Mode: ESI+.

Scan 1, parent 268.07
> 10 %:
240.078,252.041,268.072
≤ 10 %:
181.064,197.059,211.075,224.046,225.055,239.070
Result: Unknown.

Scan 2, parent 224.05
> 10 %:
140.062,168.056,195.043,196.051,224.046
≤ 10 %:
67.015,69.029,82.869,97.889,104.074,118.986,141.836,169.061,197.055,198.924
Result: Probably not a sample metabolite as such: calcium adduct ion, CaC13H12O+.

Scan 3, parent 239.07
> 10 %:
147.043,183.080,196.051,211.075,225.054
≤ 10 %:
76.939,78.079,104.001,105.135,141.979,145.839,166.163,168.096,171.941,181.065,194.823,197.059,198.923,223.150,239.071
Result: No confident match or formula.

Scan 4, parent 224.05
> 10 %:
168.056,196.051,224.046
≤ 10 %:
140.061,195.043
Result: Probably not a sample metabolite as such: calcium adduct ion, CaC13H12O+.

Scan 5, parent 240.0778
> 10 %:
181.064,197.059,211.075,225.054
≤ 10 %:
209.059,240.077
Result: Not annotated.

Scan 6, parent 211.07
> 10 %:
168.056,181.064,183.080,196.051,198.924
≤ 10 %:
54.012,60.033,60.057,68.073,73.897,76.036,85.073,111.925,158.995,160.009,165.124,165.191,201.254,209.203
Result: Unknown.

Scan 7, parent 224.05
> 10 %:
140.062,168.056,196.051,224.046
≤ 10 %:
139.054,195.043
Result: Probably not a sample metabolite as such: calcium adduct ion, CaC13H12O+.

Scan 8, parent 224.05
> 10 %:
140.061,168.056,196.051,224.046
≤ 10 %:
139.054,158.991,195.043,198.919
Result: Probably not a sample metabolite as such: calcium adduct ion, CaC13H12O+.

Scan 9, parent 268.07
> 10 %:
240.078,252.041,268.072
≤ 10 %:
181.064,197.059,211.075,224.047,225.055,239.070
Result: Unassigned.

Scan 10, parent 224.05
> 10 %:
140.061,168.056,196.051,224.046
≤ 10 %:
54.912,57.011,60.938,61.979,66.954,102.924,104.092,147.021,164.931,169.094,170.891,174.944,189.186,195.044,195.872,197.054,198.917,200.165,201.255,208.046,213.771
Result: Probably not a sample metabolite as such: calcium adduct ion, CaC13H12O+.

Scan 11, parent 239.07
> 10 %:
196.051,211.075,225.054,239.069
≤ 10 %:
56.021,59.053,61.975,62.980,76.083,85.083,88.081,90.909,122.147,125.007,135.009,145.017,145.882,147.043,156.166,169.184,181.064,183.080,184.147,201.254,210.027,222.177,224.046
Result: No confident match or formula.

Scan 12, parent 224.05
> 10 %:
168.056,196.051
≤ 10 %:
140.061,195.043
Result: Probably not a sample metabolite as such: calcium adduct ion, CaC13H12O+.

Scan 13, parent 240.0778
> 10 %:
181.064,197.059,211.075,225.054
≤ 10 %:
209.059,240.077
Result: Unassigned.

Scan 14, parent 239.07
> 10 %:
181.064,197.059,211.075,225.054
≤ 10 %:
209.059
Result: No confident match or formula.

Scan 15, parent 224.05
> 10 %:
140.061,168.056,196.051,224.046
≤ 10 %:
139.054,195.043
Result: Probably not a sample metabolite as such: calcium adduct ion, CaC13H12O+.

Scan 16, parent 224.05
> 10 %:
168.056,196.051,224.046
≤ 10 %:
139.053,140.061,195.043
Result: Probably not a sample metabolite as such: calcium adduct ion, CaC13H12O+.

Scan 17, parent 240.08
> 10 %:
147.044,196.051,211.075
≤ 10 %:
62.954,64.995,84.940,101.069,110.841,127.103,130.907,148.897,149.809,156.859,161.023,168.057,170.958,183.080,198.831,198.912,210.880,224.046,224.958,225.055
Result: Unknown.

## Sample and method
Acquired on: LTQ Orbitrap
Material: polyphenol standard compound
Run type: standard
Extract: 75% methanol with 0.1% formic acid
Data set: MSn study of polyphenol standards
Keywords: Reference compounds, Standards, Polyphenols, Flavonoids, MSn fragmentation, Spectral trees
